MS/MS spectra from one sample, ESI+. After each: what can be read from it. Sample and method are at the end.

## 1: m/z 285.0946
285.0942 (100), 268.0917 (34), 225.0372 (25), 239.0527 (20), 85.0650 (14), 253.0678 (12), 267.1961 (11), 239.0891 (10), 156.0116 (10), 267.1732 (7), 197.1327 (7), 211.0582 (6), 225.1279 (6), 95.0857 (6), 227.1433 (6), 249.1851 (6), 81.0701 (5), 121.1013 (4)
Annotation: Reads as metal adduct ion. It comes off at 10.0 min.

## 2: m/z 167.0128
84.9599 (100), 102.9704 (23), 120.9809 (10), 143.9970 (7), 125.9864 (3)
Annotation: Reads as inorganic or metal-containing ion. It comes off at 10.2 min.

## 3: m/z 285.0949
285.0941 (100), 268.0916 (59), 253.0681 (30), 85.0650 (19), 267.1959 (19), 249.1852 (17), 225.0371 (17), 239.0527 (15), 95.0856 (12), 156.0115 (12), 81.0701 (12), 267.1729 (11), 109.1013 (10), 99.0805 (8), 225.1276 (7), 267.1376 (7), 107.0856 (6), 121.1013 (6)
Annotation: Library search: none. Formula candidates: C17H17O2S+ (75% of fragment height). Neutral losses: CH4O to 253.0681, C2H6O to 239.0527. Small ions: 121.1013 C9H13+, 107.0856 C8H11+, 95.0856 C7H11+, 85.0650 C5H9O+, 81.0701 C6H9+. It comes off at 10.2 min.

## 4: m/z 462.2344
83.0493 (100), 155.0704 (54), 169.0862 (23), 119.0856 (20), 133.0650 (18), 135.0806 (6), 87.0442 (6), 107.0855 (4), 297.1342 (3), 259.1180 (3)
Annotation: Fragment formulas: 155.0704 C8H11O3+, 83.0493 C5H7O+. Tentative composition C21H36NO10+. It comes off at 10.4 min.

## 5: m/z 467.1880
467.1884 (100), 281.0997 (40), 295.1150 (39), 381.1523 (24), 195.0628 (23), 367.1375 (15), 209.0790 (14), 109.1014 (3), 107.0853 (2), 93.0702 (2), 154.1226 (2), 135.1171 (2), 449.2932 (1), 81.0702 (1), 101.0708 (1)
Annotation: Peaks explained: 295.1150 C13H20NaO6+, 281.0997 C12H18NaO6+. Ion C21H32NaO10+, likely [M+Na]+ of C21H32O10; structure open. It comes off at 10.4 min.
Structure candidates for C21H32O10 [M+Na]+, most likely first: CC1CCC(=O)OC(C)CC(=O)OC(C)CC(=O)OC(C)CC(=O)OC(C)CC(=O)O1 (in silico) 0.19 | none of these 0.81

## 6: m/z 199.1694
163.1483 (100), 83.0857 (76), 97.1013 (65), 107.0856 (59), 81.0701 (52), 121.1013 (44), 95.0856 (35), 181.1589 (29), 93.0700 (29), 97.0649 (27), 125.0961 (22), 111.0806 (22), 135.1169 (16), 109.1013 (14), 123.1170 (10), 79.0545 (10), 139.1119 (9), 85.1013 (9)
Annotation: Fragment formulas: 163.1483 C12H19+, 107.0856 C8H11+, 97.1013 C7H13+, 83.0857 C6H11+. [M+H]+ of C12H22O2; best candidate, uncertain: 5-Dodecanolide, CCCCCCCC1CCCC(=O)O1. Class: Lactones. It comes off at 10.4 min.
Structure candidates for C12H22O2 [M+H]+, most likely first: 5-Dodecanolide, CCCCCCCC1CCCC(=O)O1 0.70 | gamma-Dodecalactone, CCCCCCCCC1CCC(=O)O1 0.05 | 7-Hexyloxepan-2-one, CCCCCCC1CCCCC(=O)O1 0.05 | none of these 0.20

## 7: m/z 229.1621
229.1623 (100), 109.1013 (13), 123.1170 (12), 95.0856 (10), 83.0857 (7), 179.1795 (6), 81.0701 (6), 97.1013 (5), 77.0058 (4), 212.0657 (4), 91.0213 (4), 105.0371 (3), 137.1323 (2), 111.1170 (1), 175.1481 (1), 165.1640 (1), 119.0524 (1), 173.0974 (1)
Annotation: Fragment formulas: 179.1795 C13H23+, 123.1170 C9H15+, 109.1013 C8H13+, 95.0856 C7H11+, 83.0857 C6H11+, 81.0701 C6H9+. Ion C13H25OS+, likely [M+H]+ of C13H24OS; structure open. It comes off at 10.4 min.

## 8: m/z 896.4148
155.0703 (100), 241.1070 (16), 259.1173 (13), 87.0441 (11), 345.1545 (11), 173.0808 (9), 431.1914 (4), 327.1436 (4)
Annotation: Likely CC(O)CC(=O)OC(C)CC(=O)OC(C)CC(=O)OC(C)CC(=O)OC(C)CC(=O)OC(C)CC(=O)OC(C)CC(=O)OC(C)CC(=O)OC(C)CC(=O)OC(C)CC(=O)O (C40H62O21, [M+NH4]+). Class: Carboxylic acids and derivatives. It comes off at 10.5 min.
Structure candidates for C40H62O21 [M+NH4]+, most likely first: CC(O)CC(=O)OC(C)CC(=O)OC(C)CC(=O)OC(C)CC(=O)OC(C)CC(=O)OC(C)CC(=O)OC(C)CC(=O)OC(C)CC(=O)OC(C)CC(=O)OC(C)CC(=O)O 0.71 | none of these 0.29

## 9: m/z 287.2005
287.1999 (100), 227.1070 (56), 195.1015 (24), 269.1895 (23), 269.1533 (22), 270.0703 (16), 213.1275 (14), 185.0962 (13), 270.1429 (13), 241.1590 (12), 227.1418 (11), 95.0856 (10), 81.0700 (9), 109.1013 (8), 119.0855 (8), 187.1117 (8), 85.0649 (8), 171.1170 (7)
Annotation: Fragment formulas: 269.1895 C19H25O+, 241.1590 C17H21O+, 213.1275 C15H17O+, 185.0962 C13H13O+. Tentative composition C19H27O2+. It comes off at 10.8 min.

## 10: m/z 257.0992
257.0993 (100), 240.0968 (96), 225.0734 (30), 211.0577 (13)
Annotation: Main product ions: 225.0734 C15H13S+, 211.0577 C14H11S+. Ion C16H17OS+, likely [M+H]+ of C16H16OS; structure open. It comes off at 10.9 min.
Structure candidates for C16H16OS [M+H]+, most likely first: 3-ethyl-8-methyl-6H-benzo[c]thiochromene 5-oxide, CCc1ccc2c(c1)S(=O)Cc1cc(C)ccc1-2 0.04 | 2,9,9-trimethylthioxanthene 10-oxide, Cc1ccc2c(c1)C(C)(C)c1ccccc1S2=O 0.03 | CCc1ccc2c(c1)S(=O)c1cc(CC)ccc1-2 (in silico) 0.03 | none of these 0.90

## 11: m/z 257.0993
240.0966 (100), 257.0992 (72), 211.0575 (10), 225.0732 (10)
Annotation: Fragment formulas: 225.0732 C15H13S+, 211.0575 C14H11S+. Ion C16H17OS+, likely [M+H]+ of C16H16OS; structure open. It comes off at 11.1 min.
Structure candidates for C16H16OS [M+H]+, most likely first: 3-ethyl-8-methyl-6H-benzo[c]thiochromene 5-oxide, CCc1ccc2c(c1)S(=O)Cc1cc(C)ccc1-2 0.04 | 2,9,9-trimethylthioxanthene 10-oxide, Cc1ccc2c(c1)C(C)(C)c1ccccc1S2=O 0.03 | CCc1ccc2c(c1)S(=O)c1cc(CC)ccc1-2 (in silico) 0.03 | none of these 0.90

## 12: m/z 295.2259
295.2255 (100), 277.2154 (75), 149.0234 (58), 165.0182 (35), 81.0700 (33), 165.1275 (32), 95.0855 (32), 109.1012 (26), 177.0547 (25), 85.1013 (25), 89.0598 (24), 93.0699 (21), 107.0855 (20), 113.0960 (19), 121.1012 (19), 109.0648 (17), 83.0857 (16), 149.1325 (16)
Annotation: Tentative composition C18H31O3+. It comes off at 11.1 min.

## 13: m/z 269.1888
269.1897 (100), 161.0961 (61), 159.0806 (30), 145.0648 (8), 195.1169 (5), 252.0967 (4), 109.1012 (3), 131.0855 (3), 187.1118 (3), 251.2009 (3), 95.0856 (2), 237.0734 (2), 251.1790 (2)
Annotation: Assigned ions: 161.0961 C11H13O+, 159.0806 C11H11O+. Tentative composition C19H25O+. It comes off at 11.2 min.

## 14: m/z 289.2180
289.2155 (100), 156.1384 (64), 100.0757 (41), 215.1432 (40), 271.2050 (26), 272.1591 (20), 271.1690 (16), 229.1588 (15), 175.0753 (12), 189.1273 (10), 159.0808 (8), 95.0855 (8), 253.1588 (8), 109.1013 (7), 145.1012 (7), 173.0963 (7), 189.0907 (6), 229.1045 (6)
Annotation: Tentative composition C19H29O2+. This scan alone may not settle the call. It comes off at 11.4 min.

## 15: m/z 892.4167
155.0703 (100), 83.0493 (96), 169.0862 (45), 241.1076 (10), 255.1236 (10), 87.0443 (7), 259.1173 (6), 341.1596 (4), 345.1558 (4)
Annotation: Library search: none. Formula: undetermined. Small ions: 87.0443 C4H7O2+, 83.0493 C5H7O+. It comes off at 11.4 min.

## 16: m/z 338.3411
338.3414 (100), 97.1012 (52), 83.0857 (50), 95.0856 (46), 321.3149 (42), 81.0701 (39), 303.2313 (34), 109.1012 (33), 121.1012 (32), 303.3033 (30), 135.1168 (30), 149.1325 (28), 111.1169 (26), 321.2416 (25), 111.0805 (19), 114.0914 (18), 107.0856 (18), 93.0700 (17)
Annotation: Assigned ions: 321.3149 C22H41O+, 109.1012 C8H13+, 97.1012 C7H13+, 95.0856 C7H11+, 83.0857 C6H11+, 81.0701 C6H9+. Ion C22H44NO+, likely [M+H]+ of C22H43NO; structure open. Class: Fatty Acyls. It comes off at 11.5 min.

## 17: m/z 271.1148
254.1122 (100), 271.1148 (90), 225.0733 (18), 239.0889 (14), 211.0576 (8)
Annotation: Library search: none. Formula candidates: C17H19OS+ (100% of fragment height); C11H20NaO6+ (100% of fragment height). Under C17H19OS+: main product ions: 239.0889 C16H15S+, 225.0733 C15H13S+, 211.0576 C14H11S+. Neutral losses: CH4O to 239.0889, C2H6O to 225.0733. It comes off at 11.6 min.

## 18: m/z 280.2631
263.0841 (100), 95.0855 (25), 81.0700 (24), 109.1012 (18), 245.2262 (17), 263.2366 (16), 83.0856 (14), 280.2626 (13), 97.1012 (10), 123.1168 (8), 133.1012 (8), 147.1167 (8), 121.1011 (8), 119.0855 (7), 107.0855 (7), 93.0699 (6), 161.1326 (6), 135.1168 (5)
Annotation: Fragment formulas: 109.1012 C8H13+, 95.0855 C7H11+, 81.0700 C6H9+. Tentative composition C18H34NO+. It comes off at 11.6 min.

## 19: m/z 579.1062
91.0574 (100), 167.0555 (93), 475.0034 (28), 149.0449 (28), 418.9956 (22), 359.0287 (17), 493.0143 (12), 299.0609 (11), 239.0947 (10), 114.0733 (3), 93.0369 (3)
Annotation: Reads as siloxane background ion. It comes off at 11.6 min.

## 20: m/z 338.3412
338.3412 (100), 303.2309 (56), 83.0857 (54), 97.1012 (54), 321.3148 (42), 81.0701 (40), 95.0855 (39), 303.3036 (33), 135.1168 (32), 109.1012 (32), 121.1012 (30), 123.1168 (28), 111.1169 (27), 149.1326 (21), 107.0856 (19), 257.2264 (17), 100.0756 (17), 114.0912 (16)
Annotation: Fragments: 321.3148 C22H41O+, 303.3036 C22H39+, 97.1012 C7H13+, 95.0855 C7H11+, 83.0857 C6H11+, 81.0701 C6H9+. Ion formula C22H44NO+; adduct and structure open. Class: Fatty Acyls. It comes off at 11.6 min.

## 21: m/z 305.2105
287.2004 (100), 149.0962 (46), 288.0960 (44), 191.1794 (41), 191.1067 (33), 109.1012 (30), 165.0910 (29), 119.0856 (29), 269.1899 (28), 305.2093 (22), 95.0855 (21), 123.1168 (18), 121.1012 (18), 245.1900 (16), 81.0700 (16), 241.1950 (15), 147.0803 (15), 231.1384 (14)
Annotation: Main product ions: 287.2004 C19H27O2+, 191.1794 C14H23+, 191.1067 C12H15O2+, 149.0962 C10H13O+. Ion C19H29O3+, likely [M+H]+ of C19H28O3; structure open. It comes off at 11.6 min.

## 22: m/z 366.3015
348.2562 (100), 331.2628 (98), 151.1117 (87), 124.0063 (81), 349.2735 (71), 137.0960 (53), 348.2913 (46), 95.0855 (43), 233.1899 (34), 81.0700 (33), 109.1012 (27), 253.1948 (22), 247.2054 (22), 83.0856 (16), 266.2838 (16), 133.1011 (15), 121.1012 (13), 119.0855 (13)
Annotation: Peaks explained: 331.2628 C22H35O2+, 151.1117 C10H15O+. Tentative composition C22H40NO3+. It comes off at 11.6 min.

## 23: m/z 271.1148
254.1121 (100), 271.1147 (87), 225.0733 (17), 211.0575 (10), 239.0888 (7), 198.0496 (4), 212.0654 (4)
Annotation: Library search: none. Formula candidates: C17H19OS+ (97% of fragment height). Under C17H19OS+: fragment formulas: 239.0888 C16H15S+, 225.0733 C15H13S+, 211.0575 C14H11S+. Neutral losses: C2H6O to 225.0733. It comes off at 11.7 min.

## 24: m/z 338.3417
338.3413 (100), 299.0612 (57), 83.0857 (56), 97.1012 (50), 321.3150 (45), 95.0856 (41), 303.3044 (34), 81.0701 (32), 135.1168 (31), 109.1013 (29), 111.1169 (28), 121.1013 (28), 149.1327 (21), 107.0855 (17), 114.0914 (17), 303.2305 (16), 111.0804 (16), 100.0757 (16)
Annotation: Assigned ions: 321.3150 C22H41O+, 303.3044 C22H39+, 97.1012 C7H13+, 95.0856 C7H11+, 83.0857 C6H11+, 81.0701 C6H9+. Ion formula C22H44NO+; adduct and structure open. Class: Fatty Acyls. It comes off at 11.7 min.

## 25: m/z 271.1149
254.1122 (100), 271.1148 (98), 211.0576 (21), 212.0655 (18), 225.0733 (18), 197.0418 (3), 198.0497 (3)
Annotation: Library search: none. Formula candidates: C17H19OS+ (97% of fragment height); C11H20NaO6+ (95% of fragment height). Under C17H19OS+: assigned ions: 225.0733 C15H13S+, 211.0576 C14H11S+. Neutral losses: C2H6O to 225.0733. It comes off at 11.8 min.
